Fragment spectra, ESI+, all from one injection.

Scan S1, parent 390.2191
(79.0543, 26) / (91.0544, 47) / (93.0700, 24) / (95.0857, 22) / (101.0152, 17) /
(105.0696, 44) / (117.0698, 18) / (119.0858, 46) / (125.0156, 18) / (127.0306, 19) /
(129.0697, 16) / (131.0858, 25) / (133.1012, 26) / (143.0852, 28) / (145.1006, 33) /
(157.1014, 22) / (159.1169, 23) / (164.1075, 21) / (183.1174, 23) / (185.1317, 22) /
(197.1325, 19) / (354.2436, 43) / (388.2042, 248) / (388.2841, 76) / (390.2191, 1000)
Fragments with one fitting formula: 159.1169 C12H15+, 157.1014 C12H13+, 145.1006 C11H13+, 143.0852 C11H11+, 133.1012 C10H13+, 131.0858 C10H11+, 129.0697 C10H9+, 119.0858 C9H11+, 117.0698 C9H9+, 105.0696 C8H9+, 95.0857 C7H11+, 93.0700 C7H9+, 91.0544 C7H7+, 79.0543 C6H7+. Often a marker: 91.0544 (benzyl or tropylium); isomers are possible. No formula scored well. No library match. Retention 6.9 min.

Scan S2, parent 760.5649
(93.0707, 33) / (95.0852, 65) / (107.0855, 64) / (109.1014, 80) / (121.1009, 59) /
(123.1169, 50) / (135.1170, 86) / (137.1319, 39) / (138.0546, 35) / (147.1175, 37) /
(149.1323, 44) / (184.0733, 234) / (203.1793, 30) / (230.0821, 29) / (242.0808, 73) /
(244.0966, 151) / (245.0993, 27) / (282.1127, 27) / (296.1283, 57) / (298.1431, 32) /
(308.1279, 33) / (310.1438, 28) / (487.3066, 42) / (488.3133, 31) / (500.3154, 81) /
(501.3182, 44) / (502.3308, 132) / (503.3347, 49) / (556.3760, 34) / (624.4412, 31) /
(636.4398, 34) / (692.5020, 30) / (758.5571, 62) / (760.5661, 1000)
Losses from the precursor: C5H8 to 692.5020. Fragments with one fitting formula: 149.1323 C11H17+, 138.0546 C7H8NO2+, 137.1319 C10H17+, 135.1170 C10H15+, 123.1169 C9H15+, 121.1009 C9H13+, 109.1014 C8H13+, 107.0855 C8H11+, 95.0852 C7H11+. No formula scored well. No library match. Retention 2.0 min.

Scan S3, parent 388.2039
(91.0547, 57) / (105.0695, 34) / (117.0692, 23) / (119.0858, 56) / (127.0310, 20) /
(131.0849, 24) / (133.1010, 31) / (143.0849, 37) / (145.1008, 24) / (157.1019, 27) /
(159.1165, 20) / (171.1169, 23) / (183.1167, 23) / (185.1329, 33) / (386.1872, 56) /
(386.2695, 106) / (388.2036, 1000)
Fragments with one fitting formula: 171.1169 C13H15+, 159.1165 C12H15+, 145.1008 C11H13+, 143.0849 C11H11+, 133.1010 C10H13+, 131.0849 C10H11+, 119.0858 C9H11+, 117.0692 C9H9+, 105.0695 C8H9+, 91.0547 C7H7+. Often a marker: 91.0547 (benzyl or tropylium); isomers are possible. No formula scored well. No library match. Retention 6.7 min.

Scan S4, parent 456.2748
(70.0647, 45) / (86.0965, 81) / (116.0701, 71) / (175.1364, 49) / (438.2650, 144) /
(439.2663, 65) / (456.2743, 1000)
Best ion formula, uncertain: C28H34N5O+. This scan alone may not settle the call. Confidence 0.80. Retention 6.0 min.
Candidates for C28H33N5O [M+H]+, with the chance of each: 19% CC(C)N1CCN(c2ccc(-c3[nH]nc4nc(-c5ccc(C(C)(C)O)cc5)ccc34)cc2)CC1; 81% something else
Peak formulas, by exact mass: 70.0647 C4H8N+; 86.0965 C5H12N+; 438.2650 C28H32N5+ (loss of H2O); 456.2743 C28H34N5O+ (precursor)

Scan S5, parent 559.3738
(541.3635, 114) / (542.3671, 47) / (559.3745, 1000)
Best ion formula, uncertain: C32H51N2O6+. Confidence 0.57. Retention 7.4 min.
Candidates for C32H50N2O6 [M+H]+, with the chance of each: 12% CC1CC(C)CC(C)C(O)C(C#N)=CC=CCC(C2CCCC2C(=O)N2CCOCC2)OC(=O)CC(O)C(C)C1; 4% CC1(C)CC(C(CC(=O)O)NC(=O)CON=C2C=C3CCC4C(CCC5(C)C4CCC5(C)O)C3(C)CC2)CCO1; 84% something else
Peak formulas, by exact mass: 541.3635 C32H49N2O5+ (loss of H2O); 559.3745 C32H51N2O6+ (precursor)

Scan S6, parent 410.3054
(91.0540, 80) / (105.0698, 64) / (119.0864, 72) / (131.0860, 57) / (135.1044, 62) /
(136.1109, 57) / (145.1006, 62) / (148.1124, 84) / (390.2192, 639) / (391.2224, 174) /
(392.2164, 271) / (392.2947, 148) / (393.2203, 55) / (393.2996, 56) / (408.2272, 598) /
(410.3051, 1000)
Losses from the precursor: H2O to 392.2947. Fragments with one fitting formula: 148.1124 C10H14N+, 145.1006 C11H13+, 105.0698 C8H9+, 91.0540 C7H7+. No formula scored well. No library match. Retention 6.0 min.

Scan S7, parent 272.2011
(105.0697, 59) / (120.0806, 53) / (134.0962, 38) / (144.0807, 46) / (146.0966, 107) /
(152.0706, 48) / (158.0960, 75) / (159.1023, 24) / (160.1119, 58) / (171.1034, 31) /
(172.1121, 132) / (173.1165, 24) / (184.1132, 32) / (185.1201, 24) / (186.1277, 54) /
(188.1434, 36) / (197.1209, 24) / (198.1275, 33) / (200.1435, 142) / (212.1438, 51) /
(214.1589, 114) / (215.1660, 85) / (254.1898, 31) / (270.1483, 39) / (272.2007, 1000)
Best ion formula, uncertain: C18H26NO+. Confidence 0.63. Retention 5.6 min.
Peak formulas, by exact mass: 105.0697 C8H9+; 120.0806 C8H10N+; 134.0962 C9H12N+; 144.0807 C10H10N+; 146.0966 C10H12N+; 158.0960 C11H12N+; 160.1119 C11H14N+; 171.1034 C12H13N+•; 172.1121 C12H14N+; 185.1201 C13H15N+•; 186.1277 C13H16N+ (loss of C5H10O); 188.1434 C13H18N+ (loss of C5H8O); 198.1275 C14H16N+ (loss of C4H10O); 200.1435 C14H18N+ (loss of C4H8O); 214.1589 C15H20N+ (loss of C3H6O); 215.1660 C15H21N+•; 254.1898 C18H24N+ (loss of H2O); 272.2007 C18H26NO+ (precursor)

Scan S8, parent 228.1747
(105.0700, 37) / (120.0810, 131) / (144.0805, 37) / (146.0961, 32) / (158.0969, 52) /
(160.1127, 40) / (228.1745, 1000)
C16H22N+; most likely C16H21N as [M+H]+. No structure assigned. Confidence 0.71. Retention 6.1 min.
Peak formulas, by exact mass: 105.0700 C8H9+; 120.0810 C8H10N+; 144.0805 C10H10N+ (loss of C6H12); 146.0961 C10H12N+ (loss of C6H10); 158.0969 C11H12N+ (loss of C5H10); 228.1745 C16H22N+ (precursor)

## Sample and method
Species: Ircinia (sponge)
Sample metadata: extract: dichloromethane-methanol (1:1); setting: Solomon Islands; method: C18 reversed phase, positive ESI, Bruker ImpactII Qq-TOF; material: frozen sponge tissue
Dataset: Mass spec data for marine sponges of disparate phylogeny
